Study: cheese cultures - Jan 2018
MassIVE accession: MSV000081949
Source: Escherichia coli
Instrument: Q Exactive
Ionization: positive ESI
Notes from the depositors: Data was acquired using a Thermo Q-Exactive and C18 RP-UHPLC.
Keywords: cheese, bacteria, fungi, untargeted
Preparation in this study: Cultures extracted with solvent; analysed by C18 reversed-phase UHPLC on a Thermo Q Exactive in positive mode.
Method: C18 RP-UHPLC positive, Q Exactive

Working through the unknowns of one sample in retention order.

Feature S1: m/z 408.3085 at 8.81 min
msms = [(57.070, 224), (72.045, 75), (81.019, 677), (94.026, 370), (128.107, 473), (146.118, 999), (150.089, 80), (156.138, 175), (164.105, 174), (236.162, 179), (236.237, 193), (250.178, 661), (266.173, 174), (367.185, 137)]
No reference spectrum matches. No formula scored well. Fragments with one fitting formula: 156.138 C9H18NO+, 146.118 C7H16NO2+, 128.107 C7H14NO+, 72.045 C3H6NO+, 57.070 C4H9+.

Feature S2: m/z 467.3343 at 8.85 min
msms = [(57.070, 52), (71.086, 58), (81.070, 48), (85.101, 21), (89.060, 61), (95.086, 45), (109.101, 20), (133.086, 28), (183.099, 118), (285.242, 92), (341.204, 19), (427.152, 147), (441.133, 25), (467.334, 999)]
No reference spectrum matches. No formula scored well. Fragments with one fitting formula: 133.086 C6H13O3+, 109.101 C8H13+, 95.086 C7H11+, 89.060 C4H9O2+, 85.101 C6H13+, 81.070 C6H9+, 71.086 C5H11+, 57.070 C4H9+.

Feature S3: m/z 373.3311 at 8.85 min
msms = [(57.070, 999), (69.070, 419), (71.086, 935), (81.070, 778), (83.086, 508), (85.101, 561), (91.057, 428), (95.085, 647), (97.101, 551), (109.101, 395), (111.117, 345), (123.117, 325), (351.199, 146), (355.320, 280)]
Likely the lipid MG 19:0 (C22H44O4, [M+H]+). Confidence 0.80.
Annotated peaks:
  57.070: C4H9+
  69.070: C5H9+
  71.086: C5H11+
  81.070: C6H9+
  83.086: C6H11+
  85.101: C6H13+
  95.085: C7H11+
  97.101: C7H13+
  109.101: C8H13+
  111.117: C8H15+
  123.117: C9H15+
  355.320: C22H43O3+
